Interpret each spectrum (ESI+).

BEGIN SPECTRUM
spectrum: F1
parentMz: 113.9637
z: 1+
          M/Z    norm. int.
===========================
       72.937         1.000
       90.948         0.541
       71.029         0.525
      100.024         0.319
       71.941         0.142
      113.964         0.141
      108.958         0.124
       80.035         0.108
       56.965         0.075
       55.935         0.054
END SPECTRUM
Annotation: Likely iron adduct ion: FeC2H4NO+. It comes off at 21 s.

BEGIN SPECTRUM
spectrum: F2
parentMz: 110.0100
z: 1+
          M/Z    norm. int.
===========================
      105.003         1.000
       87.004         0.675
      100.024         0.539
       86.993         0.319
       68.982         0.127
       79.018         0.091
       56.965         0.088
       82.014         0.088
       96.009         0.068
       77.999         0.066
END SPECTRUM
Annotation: Likely magnesium adduct ion: MgC3H4NO2+. It comes off at 21 s.

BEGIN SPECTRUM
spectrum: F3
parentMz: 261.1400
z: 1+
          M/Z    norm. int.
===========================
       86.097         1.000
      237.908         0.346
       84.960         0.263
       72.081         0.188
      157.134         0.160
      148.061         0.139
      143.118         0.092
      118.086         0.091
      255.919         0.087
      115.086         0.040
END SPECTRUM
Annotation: By mass alone: 143.118 C7H15N2O+, 118.086 C5H12NO2+, 86.097 C5H12N+, 72.081 C4H10N+. It comes off at 26 s.

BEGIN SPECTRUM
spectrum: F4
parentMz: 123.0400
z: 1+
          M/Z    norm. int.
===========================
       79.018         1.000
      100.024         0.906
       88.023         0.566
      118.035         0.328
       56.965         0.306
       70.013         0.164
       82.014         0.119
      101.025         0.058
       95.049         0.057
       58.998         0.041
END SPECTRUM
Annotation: Likely magnesium adduct ion: MgC4H7N2O+. This scan alone may not settle the call. It comes off at 22 s.

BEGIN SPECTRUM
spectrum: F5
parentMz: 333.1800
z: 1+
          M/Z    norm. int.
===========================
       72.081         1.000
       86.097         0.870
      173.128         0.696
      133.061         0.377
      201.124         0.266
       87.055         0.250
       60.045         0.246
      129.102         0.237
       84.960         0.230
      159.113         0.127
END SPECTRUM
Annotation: Formula candidates: C18H25N2O4+ 0.12. By mass alone: 159.113 C7H15N2O2+, 129.102 C6H13N2O+, 87.055 C3H7N2O+, 86.097 C5H12N+, 72.081 C4H10N+, 60.045 C2H6NO+. It comes off at 23 s.

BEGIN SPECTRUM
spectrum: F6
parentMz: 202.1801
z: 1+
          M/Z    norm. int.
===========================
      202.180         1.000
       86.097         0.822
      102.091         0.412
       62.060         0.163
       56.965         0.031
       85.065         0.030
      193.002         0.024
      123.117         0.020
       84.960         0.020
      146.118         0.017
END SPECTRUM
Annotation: Tentatively 4-Hydroxy-1-(2-hydroxyethyl)-2,2,6,6-tetramethylpiperidine, CC1(C)CC(O)CC(C)(C)N1CCO (C11H23NO2, [M+H]+). It comes off at 25 s.
Peak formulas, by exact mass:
- 202.180: C11H24NO2+ (precursor)
- 102.091: C5H12NO+
- 86.097: C5H12N+
- 62.060: C2H8NO+
Candidates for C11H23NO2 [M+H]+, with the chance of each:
- 0.60 4-Hydroxy-1-(2-hydroxyethyl)-2,2,6,6-tetramethylpiperidine, CC1(C)CC(O)CC(C)(C)N1CCO
- 0.40 other

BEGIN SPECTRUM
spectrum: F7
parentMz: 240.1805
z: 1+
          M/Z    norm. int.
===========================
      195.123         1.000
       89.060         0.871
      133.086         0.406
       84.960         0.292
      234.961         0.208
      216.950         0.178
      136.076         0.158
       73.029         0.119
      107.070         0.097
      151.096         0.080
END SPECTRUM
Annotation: Tentatively 3,6,9,12-Tetraoxatetradecan-1-ol, CCOCCOCCOCCOCCO (C10H22O5, [M+NH4]+). Class: Organooxygen compounds. It comes off at 26 s.
Peak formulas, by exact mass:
- 195.123: C8H19O5+
- 151.096: C6H15O4+
- 107.070: C4H11O3+
- 89.060: C4H9O2+
- 73.029: C3H5O2+
Candidates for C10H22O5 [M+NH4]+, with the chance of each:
- 0.69 3,6,9,12-Tetraoxatetradecan-1-ol, CCOCCOCCOCCOCCO
- 0.31 other

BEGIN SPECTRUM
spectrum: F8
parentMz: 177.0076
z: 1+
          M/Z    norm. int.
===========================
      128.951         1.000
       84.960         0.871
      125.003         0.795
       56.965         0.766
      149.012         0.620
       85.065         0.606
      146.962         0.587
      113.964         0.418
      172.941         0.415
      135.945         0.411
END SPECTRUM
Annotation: Reads as inorganic or metal-containing ion. It comes off at 23 s.

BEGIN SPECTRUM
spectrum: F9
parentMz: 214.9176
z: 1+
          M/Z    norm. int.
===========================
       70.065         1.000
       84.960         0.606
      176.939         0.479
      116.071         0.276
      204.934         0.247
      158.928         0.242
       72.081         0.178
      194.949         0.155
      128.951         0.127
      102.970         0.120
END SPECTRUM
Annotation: Reads as inorganic or metal-containing ion. It comes off at 24 s.

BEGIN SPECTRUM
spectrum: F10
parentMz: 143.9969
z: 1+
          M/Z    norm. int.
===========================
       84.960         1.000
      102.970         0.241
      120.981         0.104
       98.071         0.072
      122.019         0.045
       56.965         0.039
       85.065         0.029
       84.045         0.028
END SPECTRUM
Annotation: Reads as inorganic or metal-containing ion. It comes off at 25 s.

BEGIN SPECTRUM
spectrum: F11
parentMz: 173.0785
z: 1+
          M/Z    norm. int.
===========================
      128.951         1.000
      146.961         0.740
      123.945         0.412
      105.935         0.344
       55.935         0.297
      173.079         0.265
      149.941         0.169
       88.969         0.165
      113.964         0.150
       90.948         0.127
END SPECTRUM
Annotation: Reads as inorganic or metal-containing ion. It comes off at 25 s.

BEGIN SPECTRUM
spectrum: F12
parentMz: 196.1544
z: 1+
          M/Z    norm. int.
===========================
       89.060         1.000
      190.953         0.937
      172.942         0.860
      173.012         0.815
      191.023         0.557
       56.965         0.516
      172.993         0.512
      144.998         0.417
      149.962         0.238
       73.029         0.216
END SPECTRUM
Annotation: Tentatively 2-[2-(2-Ethoxyethoxy)ethoxy]ethanol, CCOCCOCCOCCO (C8H18O4, [M+NH4]+). Much of the strong signal is not assigned to this ion. It comes off at 24 s.

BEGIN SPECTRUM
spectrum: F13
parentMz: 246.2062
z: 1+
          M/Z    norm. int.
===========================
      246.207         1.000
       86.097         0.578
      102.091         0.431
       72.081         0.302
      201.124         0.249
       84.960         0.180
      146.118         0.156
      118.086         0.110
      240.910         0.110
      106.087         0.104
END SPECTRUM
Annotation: Best ion formula, uncertain: C13H28NO3+. It comes off at 26 s.
Peak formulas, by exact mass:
- 246.207: C13H28NO3+ (precursor)
- 146.118: C7H16NO2+
- 118.086: C5H12NO2+
- 106.087: C4H12NO2+
- 102.091: C5H12NO+
- 86.097: C5H12N+
- 72.081: C4H10N+

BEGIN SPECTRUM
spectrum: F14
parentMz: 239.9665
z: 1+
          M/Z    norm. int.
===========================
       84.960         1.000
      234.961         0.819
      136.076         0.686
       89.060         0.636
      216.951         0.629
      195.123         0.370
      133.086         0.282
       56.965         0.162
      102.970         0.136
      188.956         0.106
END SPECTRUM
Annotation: Likely calcium adduct ion: CaC3H6NO9+. It comes off at 23 s.

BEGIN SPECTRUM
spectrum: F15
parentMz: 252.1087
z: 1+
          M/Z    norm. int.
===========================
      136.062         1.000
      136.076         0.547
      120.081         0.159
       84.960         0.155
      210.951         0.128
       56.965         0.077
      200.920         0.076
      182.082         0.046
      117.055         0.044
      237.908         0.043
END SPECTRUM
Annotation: Likely formula C10H13N5O3 ([M+H]+, ion C10H14N5O3+). It comes off at 24 s.
Peak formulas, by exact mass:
- 136.076: C8H10NO+
- 136.062: C5H6N5+
- 120.081: C8H10N+
- 117.055: C5H9O3+
Candidates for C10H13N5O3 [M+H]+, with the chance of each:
- 0.26 cordycepin, Nc1ncnc2c1ncn2C1OC(CO)CC1O
- 0.07 5'-deoxyadenosine, CC1OC(n2cnc3c(N)ncnc32)C(O)C1O
- 0.04 Oxetanocin A, Nc1ncnc2c1ncn2C1OC(CO)C1CO
- 0.63 other

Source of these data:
Source given for the study: environmental samples
Instrument: Q Exactive
Preparation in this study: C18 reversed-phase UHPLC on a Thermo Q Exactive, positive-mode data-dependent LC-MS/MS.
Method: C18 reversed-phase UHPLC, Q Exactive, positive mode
Dataset: EMP 500 Metabolomics
Tags: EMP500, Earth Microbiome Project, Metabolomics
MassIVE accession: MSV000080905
